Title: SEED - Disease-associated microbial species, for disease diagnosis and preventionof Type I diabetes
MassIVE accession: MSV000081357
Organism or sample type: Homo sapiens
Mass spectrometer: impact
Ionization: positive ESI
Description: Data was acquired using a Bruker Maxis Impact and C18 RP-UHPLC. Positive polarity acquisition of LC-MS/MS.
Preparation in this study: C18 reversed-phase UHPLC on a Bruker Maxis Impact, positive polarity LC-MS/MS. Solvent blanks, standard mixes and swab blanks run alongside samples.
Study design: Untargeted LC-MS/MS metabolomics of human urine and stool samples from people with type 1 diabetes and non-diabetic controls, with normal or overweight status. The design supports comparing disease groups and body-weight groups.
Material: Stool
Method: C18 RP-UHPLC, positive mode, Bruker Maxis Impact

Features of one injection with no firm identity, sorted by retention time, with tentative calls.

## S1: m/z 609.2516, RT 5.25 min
143.085:102 = C11H11+|144.090:39|147.079:30|157.101:35 = C12H13+|169.100:31|227.142:206|228.146:53|249.123:30 = C16H18NaO+|261.111:42|267.155:30 = C13H24NaO4+|287.164:39|309.146:68|310.150:33|337.103:71|369.167:89 = C20H26NaO5+|387.172:46|429.187:139 = C22H30NaO7+|430.188:39|489.210:319|490.212:99|549.230:604 = C26H38NaO11+ (C2H4O2 lost)|550.235:221|551.235:35|606.386:82|607.306:129|607.344:130|607.383:129|609.252:999 = C28H42NaO13+ (precursor)
Annotation?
Likely formula C28H42O13 ([M+Na]+, ion C28H42NaO13+). A better scan would help confirm this. Confidence 0.90.

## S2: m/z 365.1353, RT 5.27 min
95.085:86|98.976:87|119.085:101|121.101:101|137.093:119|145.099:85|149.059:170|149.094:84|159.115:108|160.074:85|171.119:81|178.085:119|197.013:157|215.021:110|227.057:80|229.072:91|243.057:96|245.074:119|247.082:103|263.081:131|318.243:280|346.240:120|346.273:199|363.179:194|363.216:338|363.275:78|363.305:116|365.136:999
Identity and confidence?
Ion formula probably C20H22NaO5+. This ion alone may not settle the call.

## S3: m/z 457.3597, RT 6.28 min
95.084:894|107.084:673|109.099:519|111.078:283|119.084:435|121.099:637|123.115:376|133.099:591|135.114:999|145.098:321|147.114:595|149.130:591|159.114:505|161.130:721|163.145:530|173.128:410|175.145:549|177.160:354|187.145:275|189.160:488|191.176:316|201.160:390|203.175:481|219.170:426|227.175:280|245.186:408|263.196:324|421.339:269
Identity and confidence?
Mass differences fit 2 H2O to 421.339. Formula candidates: C25H49N2O5+ (score 0.21, explains 95%). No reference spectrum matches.

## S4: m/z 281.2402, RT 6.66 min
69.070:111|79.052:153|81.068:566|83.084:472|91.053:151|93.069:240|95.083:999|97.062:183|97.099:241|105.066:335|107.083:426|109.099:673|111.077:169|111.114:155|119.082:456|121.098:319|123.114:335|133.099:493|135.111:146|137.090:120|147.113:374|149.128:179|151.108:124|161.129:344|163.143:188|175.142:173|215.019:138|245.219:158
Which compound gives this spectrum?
Mass differences fit 2 H2O to 245.219. Fragments with one fitting formula: 69.070 C5H9+. No formula scored well. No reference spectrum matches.

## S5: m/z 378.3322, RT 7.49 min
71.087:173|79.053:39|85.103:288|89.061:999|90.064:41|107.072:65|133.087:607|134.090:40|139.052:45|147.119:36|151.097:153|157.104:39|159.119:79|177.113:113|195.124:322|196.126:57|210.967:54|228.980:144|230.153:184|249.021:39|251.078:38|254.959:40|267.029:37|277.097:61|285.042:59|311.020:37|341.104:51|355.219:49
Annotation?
Fragments with one fitting formula: 89.061 C4H9O2+, 85.103 C6H13+, 71.087 C5H11+. Possible markers: 89.061 (polyethylene glycol unit). No formula scored well. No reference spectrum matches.

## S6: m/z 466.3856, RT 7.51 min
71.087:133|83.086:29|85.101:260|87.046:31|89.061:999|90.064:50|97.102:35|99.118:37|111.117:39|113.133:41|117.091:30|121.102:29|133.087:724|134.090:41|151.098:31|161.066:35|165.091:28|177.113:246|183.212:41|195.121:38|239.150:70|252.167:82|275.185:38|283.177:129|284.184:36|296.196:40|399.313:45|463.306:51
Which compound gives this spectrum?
Fragments with one fitting formula: 89.061 C4H9O2+, 85.101 C6H13+. Possible markers: 89.061 (polyethylene glycol unit). No formula scored well. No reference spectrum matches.

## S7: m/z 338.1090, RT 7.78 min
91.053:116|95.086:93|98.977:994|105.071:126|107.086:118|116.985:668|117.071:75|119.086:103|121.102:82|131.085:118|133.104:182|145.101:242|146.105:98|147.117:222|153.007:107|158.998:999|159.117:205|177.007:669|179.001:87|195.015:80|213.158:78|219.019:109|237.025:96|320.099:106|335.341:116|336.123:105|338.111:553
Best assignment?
Mass differences fit H2O to 320.099. Fragments with one fitting formula: 121.102 C9H13+, 95.086 C7H11+. Formula candidates: C16H21ClN3OS+ (score 0.42, explains 90%). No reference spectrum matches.

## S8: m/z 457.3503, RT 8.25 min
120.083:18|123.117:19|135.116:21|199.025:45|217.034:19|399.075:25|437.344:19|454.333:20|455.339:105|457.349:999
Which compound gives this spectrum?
Mass differences fit HF to 437.344. Fragments with one fitting formula: 123.117 C9H15+. No formula scored well. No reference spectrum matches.

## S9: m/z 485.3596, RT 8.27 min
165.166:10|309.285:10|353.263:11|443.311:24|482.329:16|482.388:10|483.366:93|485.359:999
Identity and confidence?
The ion is C29H50NaO4+. This ion alone may not settle the call.

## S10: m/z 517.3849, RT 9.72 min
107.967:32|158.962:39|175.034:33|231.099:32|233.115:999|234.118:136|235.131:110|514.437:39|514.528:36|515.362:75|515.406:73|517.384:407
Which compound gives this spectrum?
Formula candidates: C27H53N2O7+ (score 0.10, explains 75%). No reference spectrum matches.

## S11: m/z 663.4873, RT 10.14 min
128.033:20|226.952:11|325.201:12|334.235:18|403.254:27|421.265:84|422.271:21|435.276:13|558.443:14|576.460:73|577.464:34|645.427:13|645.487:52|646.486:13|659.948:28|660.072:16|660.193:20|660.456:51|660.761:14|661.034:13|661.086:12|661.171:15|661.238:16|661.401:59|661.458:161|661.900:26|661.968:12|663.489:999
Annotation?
Ion formula probably C36H68N2NaO7+. A better scan would help confirm this.

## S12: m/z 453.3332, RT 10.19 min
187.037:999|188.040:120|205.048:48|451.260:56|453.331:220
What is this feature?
Ion formula probably C28H46NaO3+. Confidence 0.58.
Possible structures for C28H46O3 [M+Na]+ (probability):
  Cc1c(O)cc2c(c1C=O)OC(C)(CCCC(C)CCCC(C)CCCC(C)C)CC2, p=0.11
  Cc1cc(O)c(C=O)c2c1OC(C)(CCCC(C)CCCC(C)CCCC(C)C)CC2, p=0.10
  CC(=O)c1c(O)ccc2c1OC(C)(CCCC(C)CCCC(C)CCCC(C)C)CC2, p=0.06
  CC(=O)c1cc2c(cc1O)OC(C)(CCCC(C)CCCC(C)CCCC(C)C)CC2, p=0.04
  something else, p=0.69

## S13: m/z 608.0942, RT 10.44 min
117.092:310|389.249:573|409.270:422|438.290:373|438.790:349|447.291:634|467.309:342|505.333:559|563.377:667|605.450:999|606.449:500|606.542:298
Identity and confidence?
Reads as inorganic or metal-containing ion. A better scan would help confirm this. Confidence 0.74.
